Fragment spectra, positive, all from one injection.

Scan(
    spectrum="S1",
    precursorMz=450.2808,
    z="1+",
    peakList=[(135.080,36,"C9H11O+"),(136.083,15),(173.079,7,"C8H13O4+"),(209.116,100,"C12H17O3+"),(210.119,93),(219.173,32,"C15H23O+"),(233.149,4),(265.178,19,"C16H25O3+"),(266.182,33),(277.173,4),(381.256,8),(388.319,5),(395.202,8),(398.304,5),(399.288,9),(416.310,7),(417.297,8),(434.324,6)]
)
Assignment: Best ion formula, uncertain: C25H40NO6+. This scan alone may not settle the call. tR 645 s.

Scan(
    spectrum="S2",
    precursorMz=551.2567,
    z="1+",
    peakList=[(151.072,13,"C7H12NaO2+"),(153.087,3,"C7H14NaO2+"),(165.087,6,"C8H14NaO2+"),(167.103,1,"C8H16NaO2+"),(173.095,3),(175.111,2),(209.116,3),(219.100,2),(221.116,19),(223.131,2),(329.134,11),(331.149,3),(341.133,9),(343.149,1),(399.177,3),(417.186,3),(507.268,4,"C29H40NaO6+ (CO2 lost)"),(551.258,100,"C30H40NaO8+ (precursor)")]
)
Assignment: Best ion formula, uncertain: C30H40NaO8+. This scan alone may not settle the call. tR 677 s.

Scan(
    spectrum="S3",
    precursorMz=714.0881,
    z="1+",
    peakList=[(96.864,4),(140.007,5),(155.009,7),(197.067,4),(233.025,15),(403.085,4),(462.247,5),(521.157,5),(630.083,6),(633.104,7,"C36H25O7S2+ (H3NO2S lost)"),(654.788,5),(697.061,100,"C36H25O9S3+ (NH3 lost)")]
)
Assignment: C36H28NO9S3+; most likely C36H24O9S3 as [M+NH4]+. No structure assigned. tR 633 s.
Ranked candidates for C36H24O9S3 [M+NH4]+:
0.30 O=S1(=O)c2ccc(cc2)Oc2ccc(cc2)S(=O)(=O)c2ccc(cc2)Oc2ccc(cc2)S(=O)(=O)c2ccc(cc2)Oc2ccc1cc2
0.03 O=S(=O)(c1ccc(Oc2ccccc2)cc1)c1ccc2c(c1)S(=O)(=O)c1cc(S(=O)(=O)c3ccc(Oc4ccccc4)cc3)ccc1O2 (in silico)
0.67 other

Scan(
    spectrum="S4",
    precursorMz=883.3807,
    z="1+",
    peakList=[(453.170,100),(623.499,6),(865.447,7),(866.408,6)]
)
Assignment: Best ion formula, uncertain: C48H49F2N10O5+. This scan alone may not settle the call. tR 672 s.
Ranked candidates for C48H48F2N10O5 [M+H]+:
0.14 Orforglipron, Cc1cc(-n2nc3c(c2-n2ccn(-c4ccc5c(cnn5C)c4F)c2=O)C(C)N(C(=O)c2cc4cc(C5CCOC(C)(C)C5)ccc4n2C2(c4noc(=O)[nH]4)CC2C)CC3)cc(C)c1F
0.86 other

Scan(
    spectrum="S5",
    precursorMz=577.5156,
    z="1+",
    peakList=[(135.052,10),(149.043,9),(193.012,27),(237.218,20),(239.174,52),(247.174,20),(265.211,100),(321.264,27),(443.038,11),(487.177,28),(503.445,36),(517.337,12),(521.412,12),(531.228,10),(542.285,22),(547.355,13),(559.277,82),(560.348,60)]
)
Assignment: The ion is C37H69O4+. This scan alone may not settle the call. tR 632 s.

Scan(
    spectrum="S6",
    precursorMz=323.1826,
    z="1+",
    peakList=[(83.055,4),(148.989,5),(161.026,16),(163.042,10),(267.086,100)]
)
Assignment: Best ion formula, uncertain: C18H27O5+. This scan alone may not settle the call. Some main peaks are unassigned, so the spectrum may be mixed. tR 642 s.

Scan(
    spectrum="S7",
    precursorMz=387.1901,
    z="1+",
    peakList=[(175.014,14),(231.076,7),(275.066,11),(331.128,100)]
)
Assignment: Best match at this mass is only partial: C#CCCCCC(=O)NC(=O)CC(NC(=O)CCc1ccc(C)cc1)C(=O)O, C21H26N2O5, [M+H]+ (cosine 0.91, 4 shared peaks). Ranked ion formulas (unconfirmed): C21H27N2O5+ 0.51; C19H32O6P+ 0.26. The first would be C21H26N2O5 as [M+H]+. Assuming C21H27N2O5+: main product ions: 331.128 C17H19N2O5+, 275.066 C13H11N2O5+, 231.076 C12H11N2O3+. Mass differences fit C4H8 to 331.128. tR 678 s.

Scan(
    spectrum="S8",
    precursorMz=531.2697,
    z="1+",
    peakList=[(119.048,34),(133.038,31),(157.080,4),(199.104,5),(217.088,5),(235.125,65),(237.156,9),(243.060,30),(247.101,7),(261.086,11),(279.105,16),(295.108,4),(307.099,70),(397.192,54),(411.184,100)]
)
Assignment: Best ion formula, uncertain: C33H39O6+. This ion alone may not settle the call. tR 635 s.

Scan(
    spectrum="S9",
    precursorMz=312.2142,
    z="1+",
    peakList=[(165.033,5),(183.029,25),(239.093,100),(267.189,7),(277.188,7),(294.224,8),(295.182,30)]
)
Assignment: The ion is C17H30NO4+. This scan alone may not settle the call. Some main peaks are unassigned, so the spectrum may be mixed. tR 680 s.

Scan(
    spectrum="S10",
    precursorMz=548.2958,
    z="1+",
    peakList=[(414.236,8),(415.225,9,"C28H31O3+"),(434.156,4,"C25H24NO6+"),(435.219,14),(443.301,5),(454.208,6),(461.110,4),(488.258,4),(502.189,8),(503.270,10),(504.363,10),(513.334,14),(530.332,63),(531.293,100),(539.292,6)]
)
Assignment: Best ion formula, uncertain: C33H42NO6+. This scan alone may not settle the call. tR 637 s.

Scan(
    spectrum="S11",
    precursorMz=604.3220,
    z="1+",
    peakList=[(135.079,100,"C9H11O+"),(209.116,42,"C12H17O3+"),(325.177,7,"C21H25O3+"),(419.218,15,"C27H31O4+"),(493.254,13,"C30H37O6+")]
)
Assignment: [M+NH4]+ of C36H42O7, probably CC(C)(c1ccc(O)cc1)c1ccc(OCC(O)COc2ccc(C(C)(C)c3ccc(OCC(O)CO)cc3)cc2)cc1. Likely class: Benzene and substituted derivatives. tR 674 s.
Ranked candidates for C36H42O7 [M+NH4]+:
0.75 CC(C)(c1ccc(O)cc1)c1ccc(OCC(O)COc2ccc(C(C)(C)c3ccc(OCC(O)CO)cc3)cc2)cc1
0.04 CC(C)(c1ccc(OCC(O)CO)cc1)c1ccc(Oc2ccc(C(C)(C)c3ccc(OCC(O)CO)cc3)cc2)cc1
0.21 other

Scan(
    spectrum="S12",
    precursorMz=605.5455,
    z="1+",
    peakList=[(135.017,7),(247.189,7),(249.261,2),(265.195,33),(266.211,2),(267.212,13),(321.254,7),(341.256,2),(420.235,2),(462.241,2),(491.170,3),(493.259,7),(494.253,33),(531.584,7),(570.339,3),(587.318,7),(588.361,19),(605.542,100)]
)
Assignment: The ion is C39H73O4+. This scan alone may not settle the call. tR 667 s.

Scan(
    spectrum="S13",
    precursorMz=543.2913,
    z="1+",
    peakList=[(135.022,13),(173.029,18,"C3H9O8+"),(191.042,8),(209.079,100,"C11H13O4+"),(341.131,14),(375.190,36),(469.200,5),(513.314,5),(525.317,15),(526.116,36)]
)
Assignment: Best ion formula, uncertain: C31H43O8+. This scan alone may not settle the call. tR 666 s.

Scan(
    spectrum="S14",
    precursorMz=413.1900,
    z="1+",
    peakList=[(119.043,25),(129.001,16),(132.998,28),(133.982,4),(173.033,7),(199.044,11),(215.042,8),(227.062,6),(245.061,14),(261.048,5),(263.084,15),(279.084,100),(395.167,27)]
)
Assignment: Best ion formula, uncertain: C22H30NaO6+. This scan alone may not settle the call. Some main peaks are unassigned, so the spectrum may be mixed. tR 671 s.

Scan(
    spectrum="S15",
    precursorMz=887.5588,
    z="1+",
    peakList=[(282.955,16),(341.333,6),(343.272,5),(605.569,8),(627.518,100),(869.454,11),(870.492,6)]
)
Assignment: C45H85NaO13P+; most likely C45H85O13P as [M+Na]+. No structure assigned. This scan alone may not settle the call. tR 626 s.

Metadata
Species: Homo sapiens
Instrument: LTQ Orbitrap Velos
Preparation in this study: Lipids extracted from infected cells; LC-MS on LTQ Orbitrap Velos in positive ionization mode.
This injection: treatment: icSARS-CoV delta ORF6 mutant infection; strain: 2B4; method: lipidomics, positive ionization, LTQ Orbitrap Velos; material: cells; dose: MOI 5; time: 72 h post-infection
Dataset: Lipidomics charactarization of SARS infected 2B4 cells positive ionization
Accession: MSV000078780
